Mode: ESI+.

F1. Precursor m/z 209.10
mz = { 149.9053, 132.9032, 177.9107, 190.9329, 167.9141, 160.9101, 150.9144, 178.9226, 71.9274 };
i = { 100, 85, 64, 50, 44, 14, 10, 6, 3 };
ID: Reads as inorganic or metal-containing ion. Confidence 0.80. Retention 10 s.

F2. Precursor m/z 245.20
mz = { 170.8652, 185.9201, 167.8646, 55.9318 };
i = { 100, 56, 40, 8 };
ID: Reads as inorganic or metal-containing ion. A better scan would help confirm this. Confidence 0.78. Retention 10 s.

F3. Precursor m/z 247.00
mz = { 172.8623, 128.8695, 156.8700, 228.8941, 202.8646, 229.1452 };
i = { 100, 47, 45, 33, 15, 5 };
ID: Reads as inorganic or metal-containing ion. Confidence 0.80. Retention 10 s.

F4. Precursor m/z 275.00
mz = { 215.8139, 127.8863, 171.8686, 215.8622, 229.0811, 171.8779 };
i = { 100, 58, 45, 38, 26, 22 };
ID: Reads as inorganic or metal-containing ion. Confidence 0.80. Retention 10 s.

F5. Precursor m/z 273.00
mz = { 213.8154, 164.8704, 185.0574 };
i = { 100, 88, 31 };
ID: Reads as inorganic or metal-containing ion. A better scan would help confirm this. Confidence 0.78. Retention 10 s.

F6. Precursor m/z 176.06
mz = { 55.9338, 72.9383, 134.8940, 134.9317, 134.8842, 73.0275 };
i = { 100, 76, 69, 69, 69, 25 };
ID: Reads as inorganic or metal-containing ion. Confidence 0.80. Retention 11 s.

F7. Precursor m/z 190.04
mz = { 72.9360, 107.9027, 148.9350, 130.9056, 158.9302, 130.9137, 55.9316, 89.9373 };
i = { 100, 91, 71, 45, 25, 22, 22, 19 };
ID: Reads as inorganic or metal-containing ion. Confidence 0.80. Retention 11 s.

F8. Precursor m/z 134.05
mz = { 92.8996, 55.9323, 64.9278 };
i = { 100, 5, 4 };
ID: Reads as inorganic or metal-containing ion. Confidence 0.80. Retention 11 s.

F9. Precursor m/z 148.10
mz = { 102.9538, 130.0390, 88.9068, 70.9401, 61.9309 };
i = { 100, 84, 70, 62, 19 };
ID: Reads as inorganic or metal-containing ion. A better scan would help confirm this. Confidence 0.78. Retention 11 s.

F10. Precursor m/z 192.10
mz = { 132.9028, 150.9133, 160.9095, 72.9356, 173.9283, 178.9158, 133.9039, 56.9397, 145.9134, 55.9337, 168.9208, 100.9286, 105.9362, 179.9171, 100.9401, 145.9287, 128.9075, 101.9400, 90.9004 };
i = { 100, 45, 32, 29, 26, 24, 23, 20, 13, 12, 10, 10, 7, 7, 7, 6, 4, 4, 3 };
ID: Reads as inorganic or metal-containing ion. Confidence 0.80. Retention 11 s.

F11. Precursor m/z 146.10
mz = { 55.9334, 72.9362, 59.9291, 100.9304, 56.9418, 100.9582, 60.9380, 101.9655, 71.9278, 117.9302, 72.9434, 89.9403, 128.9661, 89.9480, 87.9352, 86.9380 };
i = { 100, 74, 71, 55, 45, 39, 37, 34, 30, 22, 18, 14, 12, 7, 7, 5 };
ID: Reads as inorganic or metal-containing ion. Confidence 0.80. Retention 12 s.

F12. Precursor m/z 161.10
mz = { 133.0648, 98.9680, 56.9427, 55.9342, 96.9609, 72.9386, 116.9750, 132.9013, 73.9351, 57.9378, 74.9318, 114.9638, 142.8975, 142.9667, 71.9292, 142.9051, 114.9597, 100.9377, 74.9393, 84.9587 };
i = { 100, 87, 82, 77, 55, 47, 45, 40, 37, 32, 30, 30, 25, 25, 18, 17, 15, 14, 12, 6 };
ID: Reads as inorganic or metal-containing ion. Confidence 0.80. Retention 12 s.

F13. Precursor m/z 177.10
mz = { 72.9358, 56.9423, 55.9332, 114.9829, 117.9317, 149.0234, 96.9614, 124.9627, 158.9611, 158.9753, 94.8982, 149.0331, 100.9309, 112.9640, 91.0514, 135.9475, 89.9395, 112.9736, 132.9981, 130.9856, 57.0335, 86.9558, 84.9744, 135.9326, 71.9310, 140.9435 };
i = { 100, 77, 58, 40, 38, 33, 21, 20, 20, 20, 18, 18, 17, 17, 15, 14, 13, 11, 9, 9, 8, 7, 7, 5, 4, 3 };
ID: Reads as inorganic or metal-containing ion. Confidence 0.80. Retention 12 s.

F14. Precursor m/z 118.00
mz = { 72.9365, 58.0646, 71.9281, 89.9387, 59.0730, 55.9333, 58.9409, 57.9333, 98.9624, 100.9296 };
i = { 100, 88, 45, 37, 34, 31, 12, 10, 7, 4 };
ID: Reads as inorganic or metal-containing ion. Confidence 0.80. Retention 12 s.

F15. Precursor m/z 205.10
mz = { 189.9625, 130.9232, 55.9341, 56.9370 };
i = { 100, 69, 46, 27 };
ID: Reads as inorganic or metal-containing ion. A better scan would help confirm this. Confidence 0.78. Retention 12 s.

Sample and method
Species: Mus musculus
Acquired on: ABI Sciex 5600 TripleTOF
Study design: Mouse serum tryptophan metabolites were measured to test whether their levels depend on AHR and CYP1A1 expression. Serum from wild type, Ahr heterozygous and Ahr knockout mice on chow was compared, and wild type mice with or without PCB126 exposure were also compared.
Treatment: none (chow diet)
Material: serum
Genotype: wild type
Sample: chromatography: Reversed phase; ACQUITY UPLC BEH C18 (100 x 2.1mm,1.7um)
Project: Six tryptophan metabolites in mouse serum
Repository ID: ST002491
